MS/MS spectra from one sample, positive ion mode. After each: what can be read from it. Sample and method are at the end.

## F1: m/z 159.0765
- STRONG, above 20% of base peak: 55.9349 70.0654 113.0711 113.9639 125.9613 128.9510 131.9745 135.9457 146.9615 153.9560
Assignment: Reads as inorganic or metal-containing ion. It comes off at 47 s.

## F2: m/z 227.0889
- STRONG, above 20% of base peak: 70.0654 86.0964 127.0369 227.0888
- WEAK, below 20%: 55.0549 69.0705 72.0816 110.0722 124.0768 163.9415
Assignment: Small ions: 70.0654 C4H8N+, 69.0705 C5H9+, 55.0549 C4H7+. Often a marker: 70.0654 (proline immonium); isomers are possible. No confident formula. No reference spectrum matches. It comes off at 140 s.

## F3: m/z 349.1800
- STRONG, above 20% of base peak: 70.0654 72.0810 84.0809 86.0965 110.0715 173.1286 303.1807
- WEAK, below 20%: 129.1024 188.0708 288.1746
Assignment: Small ions: 86.0965 C5H12N+, 84.0809 C5H10N+, 72.0810 C4H10N+, 70.0654 C4H8N+. Often a marker: 86.0965 (leucine or isoleucine immonium), 84.0809 (lysine or pipecolate immonium), 70.0654 (proline immonium); isomers are possible. No confident formula. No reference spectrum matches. It comes off at 109 s.

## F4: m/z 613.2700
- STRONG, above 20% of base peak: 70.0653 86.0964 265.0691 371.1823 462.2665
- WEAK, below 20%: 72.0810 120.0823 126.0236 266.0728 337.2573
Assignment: Small ions: 86.0964 C5H12N+, 72.0810 C4H10N+, 70.0653 C4H8N+. Often a marker: 86.0964 (leucine or isoleucine immonium), 70.0653 (proline immonium); isomers are possible. No confident formula. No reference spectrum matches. It comes off at 170 s.

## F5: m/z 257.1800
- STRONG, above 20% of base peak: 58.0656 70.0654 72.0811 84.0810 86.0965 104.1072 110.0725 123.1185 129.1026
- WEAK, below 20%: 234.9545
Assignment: Small ions: 86.0965 C5H12N+, 84.0810 C5H10N+, 72.0811 C4H10N+, 70.0654 C4H8N+, 58.0656 C3H8N+. Often a marker: 86.0965 (leucine or isoleucine immonium), 84.0810 (lysine or pipecolate immonium), 70.0654 (proline immonium); isomers are possible. No confident formula. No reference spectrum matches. It comes off at 59 s.

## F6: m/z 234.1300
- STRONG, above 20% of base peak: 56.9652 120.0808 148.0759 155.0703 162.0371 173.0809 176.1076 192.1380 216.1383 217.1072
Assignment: Small ions: 120.0808 C8H10N+. Often a marker: 120.0808 (phenylalanine immonium); isomers are possible. No confident formula. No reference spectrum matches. It comes off at 147 s.

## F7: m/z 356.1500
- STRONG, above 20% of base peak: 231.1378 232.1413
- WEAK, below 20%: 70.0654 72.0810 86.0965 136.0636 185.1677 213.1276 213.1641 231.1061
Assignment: Small ions: 86.0965 C5H12N+, 72.0810 C4H10N+. No confident formula. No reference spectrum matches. It comes off at 181 s.

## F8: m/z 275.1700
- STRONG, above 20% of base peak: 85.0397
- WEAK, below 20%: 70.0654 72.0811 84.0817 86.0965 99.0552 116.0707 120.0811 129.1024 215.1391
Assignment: Small ions: 116.0707 C5H10NO2+, 99.0552 C4H7N2O+, 86.0965 C5H12N+, 85.0397 C3H5N2O+, 72.0811 C4H10N+, 70.0654 C4H8N+. No confident formula. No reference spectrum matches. It comes off at 91 s.

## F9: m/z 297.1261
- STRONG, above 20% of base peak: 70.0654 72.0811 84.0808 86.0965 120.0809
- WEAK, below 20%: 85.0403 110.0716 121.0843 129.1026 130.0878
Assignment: Tentatively H-Phe-Met-OH, CSCCC(NC(=O)C(N)Cc1ccccc1)C(=O)O or a related isomer (C14H20N2O3S, [M+H]+). Class: Carboxylic acids and derivatives. It comes off at 116 s.
Structure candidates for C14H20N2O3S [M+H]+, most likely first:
54% H-Phe-Met-OH, CSCCC(NC(=O)C(N)Cc1ccccc1)C(=O)O
46% none of these
Peak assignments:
m/z 70.0654 C4H8N+
m/z 72.0811 C4H10N+
m/z 84.0808 C5H10N+
m/z 85.0403 C3H5N2O+
m/z 86.0965 C5H12N+
m/z 120.0809 C8H10N+
m/z 129.1026 C6H13N2O+

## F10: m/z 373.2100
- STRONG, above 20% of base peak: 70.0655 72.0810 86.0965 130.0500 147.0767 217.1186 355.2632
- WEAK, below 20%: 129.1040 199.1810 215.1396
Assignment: C16H29N4O6+; most likely C16H28N4O6 as [M+H]+. No structure assigned. It comes off at 46 s.
Peak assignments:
m/z 70.0655 C4H8N+
m/z 72.0810 C4H10N+
m/z 86.0965 C5H12N+
m/z 130.0500 C5H8NO3+
m/z 147.0767 C5H11N2O3+
m/z 199.1810 C11H23N2O+
m/z 215.1396 C10H19N2O3+
m/z 217.1186 C9H17N2O4+

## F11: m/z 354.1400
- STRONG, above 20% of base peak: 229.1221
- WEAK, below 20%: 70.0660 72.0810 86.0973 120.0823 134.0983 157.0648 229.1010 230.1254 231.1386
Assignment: Small ions: 86.0973 C5H12N+, 72.0810 C4H10N+, 70.0660 C4H8N+. Often a marker: 86.0973 (leucine or isoleucine immonium); isomers are possible. No confident formula. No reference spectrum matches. It comes off at 167 s.

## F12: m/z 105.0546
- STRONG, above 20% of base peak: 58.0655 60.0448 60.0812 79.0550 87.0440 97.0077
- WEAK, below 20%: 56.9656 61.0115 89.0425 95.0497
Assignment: C4H9O3+; most likely C4H8O3 as [M+H]+. No structure assigned. It comes off at 102 s.

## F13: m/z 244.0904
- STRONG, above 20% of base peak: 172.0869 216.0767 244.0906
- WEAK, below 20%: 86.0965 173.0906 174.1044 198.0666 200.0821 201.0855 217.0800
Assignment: [M+H]+ of C12H10N4O2; probably lumichrome, Cc1cc2nc3[nH]c(=O)[nH]c(=O)c3nc2cc1C or a near isomer. What was isolated is the M+1 isotope of that ion. It comes off at 168 s.

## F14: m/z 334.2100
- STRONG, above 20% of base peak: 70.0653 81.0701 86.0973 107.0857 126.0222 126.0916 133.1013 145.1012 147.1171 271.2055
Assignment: Small ions: 147.1171 C11H15+, 133.1013 C10H13+, 107.0857 C8H11+, 86.0973 C5H12N+, 81.0701 C6H9+, 70.0653 C4H8N+. Often a marker: 86.0973 (leucine or isoleucine immonium), 70.0653 (proline immonium); isomers are possible. No confident formula. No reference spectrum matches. It comes off at 162 s.

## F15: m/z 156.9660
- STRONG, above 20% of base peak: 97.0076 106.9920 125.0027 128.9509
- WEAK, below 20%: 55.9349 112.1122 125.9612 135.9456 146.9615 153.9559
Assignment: Reads as inorganic or metal-containing ion. It comes off at 58 s.

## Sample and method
Source: Mus musculus
Acquired on: Q Exactive
This injection: medium: high-fat diet; genotype: Ldlr knockout; treatment: intermittent hypoxia and hypercapnia; health: obstructive sleep apnea model; time: age 11 weeks; method: RPLC positive mode Q Exactive; material: feces
Project: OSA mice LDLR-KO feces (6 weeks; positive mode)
